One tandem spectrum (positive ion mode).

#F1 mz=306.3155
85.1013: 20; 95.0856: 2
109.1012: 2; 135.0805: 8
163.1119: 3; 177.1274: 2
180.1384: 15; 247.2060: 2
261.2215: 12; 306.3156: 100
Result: Fragments with one fitting formula: 109.1012 C8H13+, 95.0856 C7H11+, 85.1013 C6H13+. Retention time: 555 s.

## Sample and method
Source given for the study: environmental samples
Instrument: Q Exactive
Study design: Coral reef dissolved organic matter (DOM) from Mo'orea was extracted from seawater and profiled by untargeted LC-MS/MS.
Method: Q Exactive LC-MS/MS, PPL extract
Setting: coral reef, Mo'orea
Material: seawater DOM (PPL extract)
Project: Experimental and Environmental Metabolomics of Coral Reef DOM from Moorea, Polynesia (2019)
